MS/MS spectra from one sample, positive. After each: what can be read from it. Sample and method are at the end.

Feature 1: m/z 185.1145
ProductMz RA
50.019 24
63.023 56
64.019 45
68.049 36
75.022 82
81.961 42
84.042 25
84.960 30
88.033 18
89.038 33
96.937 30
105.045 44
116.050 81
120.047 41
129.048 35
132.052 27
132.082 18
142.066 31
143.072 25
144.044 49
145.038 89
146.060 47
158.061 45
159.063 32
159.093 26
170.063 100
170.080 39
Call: No annotation. RT = 1041 s

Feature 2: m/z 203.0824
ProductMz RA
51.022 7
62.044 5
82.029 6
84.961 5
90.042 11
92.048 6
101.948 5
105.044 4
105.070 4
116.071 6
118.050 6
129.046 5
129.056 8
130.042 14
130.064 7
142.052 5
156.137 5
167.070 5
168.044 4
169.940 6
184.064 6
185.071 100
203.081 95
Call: By mass alone: 82.029 C4H4NO+. RT = 1042 s

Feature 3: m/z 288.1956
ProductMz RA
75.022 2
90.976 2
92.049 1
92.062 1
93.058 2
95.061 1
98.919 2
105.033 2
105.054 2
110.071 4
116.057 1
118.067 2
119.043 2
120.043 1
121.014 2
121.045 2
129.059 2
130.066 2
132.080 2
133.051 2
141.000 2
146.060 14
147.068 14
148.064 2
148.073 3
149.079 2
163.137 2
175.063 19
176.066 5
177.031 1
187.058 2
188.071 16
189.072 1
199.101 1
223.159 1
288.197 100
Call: Composition C18H26NO2+; not identified further. A better scan would help confirm this. RT = 1046 s.
Assigned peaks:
- 288.197: C18H26NO2+ (precursor)
- 188.071: C11H10NO2+ (C7H16 lost)
- 175.063: C10H9NO2+•
- 163.137: C11H17N+•
- 147.068: C9H9NO+•
- 146.060: C9H8NO+ (C9H18O lost)
- 132.080: C9H10N+ (C9H16O2 lost)
- 130.066: C9H8N+ (C9H18O2 lost)
- 105.033: C7H5O+ (C11H21NO lost)
- 92.049: C6H6N+ (C12H20O2 lost)

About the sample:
Organism or sample type: Pseudomonas aeruginosa
Mass spectrometer: timsTOF Pro
Preparation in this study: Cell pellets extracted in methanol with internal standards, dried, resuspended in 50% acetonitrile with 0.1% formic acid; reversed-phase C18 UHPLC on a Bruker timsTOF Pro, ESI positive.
Medium: LB medium
Method: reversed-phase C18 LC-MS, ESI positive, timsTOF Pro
Strain: isolate MHH17704
Extract: methanol
Time: grown to OD600 about 2
Material: bacterial cell pellet
Dataset: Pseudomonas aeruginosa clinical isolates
